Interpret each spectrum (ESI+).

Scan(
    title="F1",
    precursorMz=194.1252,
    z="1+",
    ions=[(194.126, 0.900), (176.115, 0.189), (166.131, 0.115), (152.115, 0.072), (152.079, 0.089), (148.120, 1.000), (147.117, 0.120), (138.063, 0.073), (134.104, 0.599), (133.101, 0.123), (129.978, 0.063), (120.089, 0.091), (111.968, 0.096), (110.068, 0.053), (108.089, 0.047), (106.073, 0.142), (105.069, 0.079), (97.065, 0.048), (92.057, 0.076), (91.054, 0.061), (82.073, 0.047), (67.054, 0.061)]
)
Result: The ion is C12H17O2+. The selected precursor is its M+1 isotope peak. RT = 13.7 min

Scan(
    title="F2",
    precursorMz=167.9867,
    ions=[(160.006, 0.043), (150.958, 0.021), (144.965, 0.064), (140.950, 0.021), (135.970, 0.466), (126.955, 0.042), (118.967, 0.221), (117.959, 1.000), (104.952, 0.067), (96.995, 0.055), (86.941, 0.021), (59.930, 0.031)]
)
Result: Reads as inorganic or metal-containing ion. Estimated probability 0.80. RT = 14.0 min

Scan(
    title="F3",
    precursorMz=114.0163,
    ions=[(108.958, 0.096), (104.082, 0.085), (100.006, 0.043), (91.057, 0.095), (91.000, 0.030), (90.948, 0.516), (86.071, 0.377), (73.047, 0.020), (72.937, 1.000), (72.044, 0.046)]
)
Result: No confident match or formula. RT = 14.1 min

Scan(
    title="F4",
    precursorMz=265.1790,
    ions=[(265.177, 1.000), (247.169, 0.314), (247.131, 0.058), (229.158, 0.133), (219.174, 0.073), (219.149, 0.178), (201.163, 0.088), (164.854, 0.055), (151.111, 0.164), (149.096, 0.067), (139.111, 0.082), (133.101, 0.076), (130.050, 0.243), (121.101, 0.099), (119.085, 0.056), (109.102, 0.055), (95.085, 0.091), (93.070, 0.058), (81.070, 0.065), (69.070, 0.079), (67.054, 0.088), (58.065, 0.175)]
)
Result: Precursor loses H2O to 247.169, 2 H2O to 229.158, CH2O2 to 219.174, CH2O2 + H2O to 201.163. Low-mass fragments fit 151.111 C10H15O+, 149.096 C10H13O+, 139.111 C9H15O+, 133.101 C10H13+, 121.101 C9H13+, 109.102 C8H13+, 95.085 C7H11+, 93.070 C7H9+, 81.070 C6H9+, 69.070 C5H9+, 67.054 C5H7+, 58.065 C3H8N+. RT = 13.7 min

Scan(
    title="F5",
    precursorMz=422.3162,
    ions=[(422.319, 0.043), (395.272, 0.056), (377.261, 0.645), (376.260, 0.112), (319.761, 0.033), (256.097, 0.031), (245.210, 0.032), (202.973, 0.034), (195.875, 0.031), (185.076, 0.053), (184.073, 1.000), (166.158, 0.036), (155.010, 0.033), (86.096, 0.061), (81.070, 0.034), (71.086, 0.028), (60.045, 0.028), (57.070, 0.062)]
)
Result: Low-mass fragments fit 86.096 C5H12N+, 57.070 C4H9+. RT = 14.1 min

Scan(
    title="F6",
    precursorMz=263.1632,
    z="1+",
    ions=[(263.162, 1.000, "precursor"), (245.226, 0.055), (245.152, 0.172), (227.142, 0.046, "C16H19O+ (2 H2O lost)"), (217.158, 0.081, "C15H21O+ (CH2O2 lost)"), (203.179, 0.033), (203.143, 0.112, "C14H19O+ (C2H4O2 lost)"), (199.148, 0.050, "C15H19+ (CH2O2 + H2O lost)"), (185.132, 0.062, "C14H17+ (C2H6O3 lost)"), (161.132, 0.046, "C12H17+"), (161.095, 0.035, "C11H13O+"), (157.100, 0.035, "C12H13+"), (149.096, 0.054, "C10H13O+"), (147.117, 0.056, "C11H15+"), (137.096, 0.044, "C9H13O+"), (133.101, 0.066, "C10H13+"), (123.080, 0.036, "C8H11O+"), (119.086, 0.042, "C9H11+"), (109.101, 0.080, "C8H13+"), (95.085, 0.083, "C7H11+"), (81.070, 0.058, "C6H9+"), (67.054, 0.038, "C5H7+")]
)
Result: The ion is C16H23O3+. Estimated probability 1.00. RT = 13.8 min.
Chance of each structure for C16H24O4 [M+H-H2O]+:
CC1CCCC=CC2CC(O)CC2C(O)C=CC(=O)O1, p=30%
not listed, p=70%

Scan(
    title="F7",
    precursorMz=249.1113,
    ions=[(249.113, 0.156, "precursor"), (231.174, 0.615), (213.163, 0.302), (207.101, 0.464, "C12H15O3+ (C2H2O lost)"), (203.179, 0.207), (193.122, 0.190, "C12H17O2+ (C2O2 lost)"), (189.164, 1.000), (175.148, 0.301), (175.112, 0.147, "C12H15O+ (C2H2O3 lost)"), (165.091, 0.170, "C10H13O2+ (C4H4O2 lost)"), (165.054, 0.235, "C9H9O3+ (C5H8O lost)"), (161.096, 0.241, "C11H13O+ (C3H4O3 lost)"), (153.054, 0.204, "C8H9O3+ (C6H8O lost)"), (147.117, 0.260, "C11H15+"), (135.117, 0.211, "C10H15+"), (133.101, 0.315, "C10H13+"), (121.101, 0.307, "C9H13+"), (119.085, 0.181, "C9H11+"), (109.101, 0.254, "C8H13+"), (107.085, 0.159, "C8H11+"), (95.085, 0.227, "C7H11+"), (81.070, 0.216, "C6H9+")]
)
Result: Best ion formula, uncertain: C14H17O4+. Estimated probability 0.75. RT = 13.7 min

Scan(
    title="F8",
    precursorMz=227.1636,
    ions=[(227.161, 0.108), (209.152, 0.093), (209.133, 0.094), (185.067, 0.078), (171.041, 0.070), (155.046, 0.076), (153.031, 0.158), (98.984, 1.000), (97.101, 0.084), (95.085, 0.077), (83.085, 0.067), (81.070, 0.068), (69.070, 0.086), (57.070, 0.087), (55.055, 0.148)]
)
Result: Best ion formula, uncertain: C13H23O3+. Some main peaks are unassigned, so the spectrum may be mixed. RT = 13.7 min

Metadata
Sample origin: Homo sapiens
Material: urine
Treatment: nonsmokers
Method: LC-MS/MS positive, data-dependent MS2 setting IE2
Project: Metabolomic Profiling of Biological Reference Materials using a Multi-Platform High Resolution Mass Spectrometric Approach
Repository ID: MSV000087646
